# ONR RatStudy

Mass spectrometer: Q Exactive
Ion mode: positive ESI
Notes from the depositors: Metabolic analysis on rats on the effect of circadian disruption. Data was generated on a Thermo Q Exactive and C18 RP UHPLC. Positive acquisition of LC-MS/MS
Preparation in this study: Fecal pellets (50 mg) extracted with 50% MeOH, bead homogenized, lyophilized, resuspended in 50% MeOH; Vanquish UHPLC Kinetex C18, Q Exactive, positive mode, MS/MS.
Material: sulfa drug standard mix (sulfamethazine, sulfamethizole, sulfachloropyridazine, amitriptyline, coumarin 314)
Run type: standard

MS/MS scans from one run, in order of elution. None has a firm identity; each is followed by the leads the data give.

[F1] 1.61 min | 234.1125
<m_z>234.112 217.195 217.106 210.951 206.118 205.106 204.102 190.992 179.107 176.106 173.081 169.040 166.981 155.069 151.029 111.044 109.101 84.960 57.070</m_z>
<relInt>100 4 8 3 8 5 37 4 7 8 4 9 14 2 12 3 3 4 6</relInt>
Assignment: Likely formula C13H15NO3 ([M+H]+, ion C13H16NO3+). This scan alone may not settle the call. Confidence 0.71.
Annotated peaks: 57.070 = C4H9+; 109.101 = C8H13+; 111.044 = C6H7O2+; 155.069 = C8H11O3+; 176.106 = C11H14NO+; 179.107 = C11H15O2+; 204.102 = C12H14NO2+; 206.118 = C12H16NO2+; 234.112 = precursor

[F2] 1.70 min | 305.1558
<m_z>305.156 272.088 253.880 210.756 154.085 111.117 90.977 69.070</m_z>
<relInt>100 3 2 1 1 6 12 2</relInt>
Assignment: Tentative composition C12H26NaO7+. This ion alone may not settle the call.

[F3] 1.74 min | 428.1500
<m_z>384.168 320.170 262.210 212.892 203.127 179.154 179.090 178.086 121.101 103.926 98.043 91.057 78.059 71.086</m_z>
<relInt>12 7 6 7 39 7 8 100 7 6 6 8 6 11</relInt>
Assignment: By mass alone: 121.101 C9H13+, 71.086 C5H11+. No formula scored well. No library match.

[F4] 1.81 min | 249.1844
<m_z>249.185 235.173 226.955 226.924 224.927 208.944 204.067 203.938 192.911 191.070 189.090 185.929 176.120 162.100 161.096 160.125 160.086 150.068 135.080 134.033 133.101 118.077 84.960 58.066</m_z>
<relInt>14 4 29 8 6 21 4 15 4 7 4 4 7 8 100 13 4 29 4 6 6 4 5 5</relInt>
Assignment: Likely formula C16H24O2 ([M+H]+, ion C16H25O2+). Confidence 0.71.
Annotated peaks: 133.101 = C10H13+; 135.080 = C9H11O+; 161.096 = C11H13O+; 249.185 = precursor

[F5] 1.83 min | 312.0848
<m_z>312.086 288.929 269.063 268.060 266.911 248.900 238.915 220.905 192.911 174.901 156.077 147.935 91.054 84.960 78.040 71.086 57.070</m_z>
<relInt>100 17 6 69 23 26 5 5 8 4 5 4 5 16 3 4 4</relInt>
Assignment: By mass alone: 91.054 C7H7+, 71.086 C5H11+, 57.070 C4H9+. No formula scored well. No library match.

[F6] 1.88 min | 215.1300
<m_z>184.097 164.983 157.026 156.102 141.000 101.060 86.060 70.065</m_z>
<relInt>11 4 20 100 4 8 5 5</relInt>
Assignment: By mass alone: 70.065 C4H8N+. No formula scored well. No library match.

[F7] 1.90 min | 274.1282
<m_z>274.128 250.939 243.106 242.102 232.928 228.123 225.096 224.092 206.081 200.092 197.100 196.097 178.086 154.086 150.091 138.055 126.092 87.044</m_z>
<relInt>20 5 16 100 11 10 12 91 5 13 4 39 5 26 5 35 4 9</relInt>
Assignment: Likely formula C12H19NO6 ([M+H]+, ion C12H20NO6+). Likely class: Carboxylic acids and derivatives. Confidence 0.87.
Annotated peaks: 87.044 = C4H7O2+; 126.092 = C7H12NO+; 138.055 = C7H8NO2+; 150.091 = C9H12NO+; 154.086 = C8H12NO2+; 178.086 = C10H12NO2+; 196.097 = C10H14NO3+; 200.092 = C9H14NO4+; 206.081 = C11H12NO3+; 224.092 = C11H14NO4+; 228.123 = C11H18NO4+; 242.102 = C11H16NO5+; 274.128 = precursor

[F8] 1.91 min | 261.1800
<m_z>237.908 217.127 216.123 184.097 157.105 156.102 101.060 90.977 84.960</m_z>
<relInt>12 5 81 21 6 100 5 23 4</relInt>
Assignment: Tentative composition C12H25N2O4+. Confidence 0.64.
Annotated peaks: 101.060 = C5H9O2+; 156.102 = C8H14NO2+; 184.097 = C9H14NO3+; 216.123 = C10H18NO4+

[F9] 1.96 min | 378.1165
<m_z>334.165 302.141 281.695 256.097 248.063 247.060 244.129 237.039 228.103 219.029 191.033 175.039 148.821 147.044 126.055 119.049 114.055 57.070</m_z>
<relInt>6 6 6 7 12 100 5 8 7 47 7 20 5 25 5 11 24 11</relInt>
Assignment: Tentative composition C18H20NO8+. Confidence 0.76.
Annotated peaks: 57.070 = C4H9+; 114.055 = C5H8NO2+; 119.049 = C8H7O+; 126.055 = C6H8NO2+; 147.044 = C9H7O2+; 175.039 = C10H7O3+; 191.033 = C10H7O4+; 219.029 = C11H7O5+; 228.103 = C14H14NO2+; 237.039 = C11H9O6+; 247.060 = C13H11O5+; 256.097 = C15H14NO3+

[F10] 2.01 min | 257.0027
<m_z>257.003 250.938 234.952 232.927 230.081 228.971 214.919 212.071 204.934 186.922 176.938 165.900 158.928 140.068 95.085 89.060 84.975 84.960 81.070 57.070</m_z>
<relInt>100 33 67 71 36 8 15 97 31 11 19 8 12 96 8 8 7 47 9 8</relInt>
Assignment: No formula scored well. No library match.

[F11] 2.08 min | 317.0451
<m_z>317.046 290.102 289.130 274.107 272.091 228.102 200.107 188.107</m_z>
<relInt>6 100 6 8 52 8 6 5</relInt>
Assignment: Likely metal adduct ion. Confidence 0.54.

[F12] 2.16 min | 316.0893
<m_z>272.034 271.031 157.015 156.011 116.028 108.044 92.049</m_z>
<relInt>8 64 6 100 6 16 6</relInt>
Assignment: Mass differences fit C2H7N to 271.031. By mass alone: 92.049 C6H6N+. No formula scored well. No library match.

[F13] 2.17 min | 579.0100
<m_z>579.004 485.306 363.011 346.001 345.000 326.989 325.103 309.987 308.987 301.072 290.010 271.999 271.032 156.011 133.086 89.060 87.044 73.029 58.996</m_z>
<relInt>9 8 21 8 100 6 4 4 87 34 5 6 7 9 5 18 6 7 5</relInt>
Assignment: By mass alone: 89.060 C4H9O2+, 87.044 C4H7O2+, 73.029 C3H5O2+. No formula scored well. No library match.

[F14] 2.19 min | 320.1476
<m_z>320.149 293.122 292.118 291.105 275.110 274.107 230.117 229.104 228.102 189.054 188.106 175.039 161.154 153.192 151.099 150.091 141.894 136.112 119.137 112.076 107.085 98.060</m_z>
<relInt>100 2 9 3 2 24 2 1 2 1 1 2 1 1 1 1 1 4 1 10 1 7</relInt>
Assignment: Likely formula C17H21NO5 ([M+H]+, ion C17H22NO5+). This scan alone may not settle the call. Confidence 0.85.
Annotated peaks: 98.060 = C5H8NO+; 107.085 = C8H11+; 112.076 = C6H10NO+; 136.112 = C9H14N+; 150.091 = C9H12NO+; 175.039 = C10H7O3+; 188.106 = C12H14NO+; 189.054 = C11H9O3+; 228.102 = C14H14NO2+; 230.117 = C14H16NO2+; 274.107 = C15H16NO4+; 292.118 = C15H18NO5+; 320.149 = precursor

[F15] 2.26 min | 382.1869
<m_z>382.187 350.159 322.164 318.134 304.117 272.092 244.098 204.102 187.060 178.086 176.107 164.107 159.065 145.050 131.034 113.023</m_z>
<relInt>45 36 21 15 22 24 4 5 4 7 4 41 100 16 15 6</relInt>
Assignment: Mass differences fit CH4O to 350.159, C2H4O2 to 322.164. By mass alone: 113.023 C5H5O3+. Candidate ion formulas, none certain: C19H28NO7+ (score 0.48, explains 82%). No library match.

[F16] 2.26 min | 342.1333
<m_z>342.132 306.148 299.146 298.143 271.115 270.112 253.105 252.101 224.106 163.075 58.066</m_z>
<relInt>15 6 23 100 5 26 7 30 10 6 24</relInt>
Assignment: Mass differences fit CO2 to 298.143. Candidate ion formulas, none certain: C19H20NO5+ (score 0.82, explains 71%). If right, neutral C19H19NO5, [M+H]+. If C19H20NO5+: peaks explained: 298.143 C18H20NO3+, 270.112 C16H16NO3+, 252.101 C16H14NO2+, 224.106 C15H14NO+, 163.075 C10H11O2+, 58.066 C3H8N+. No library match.
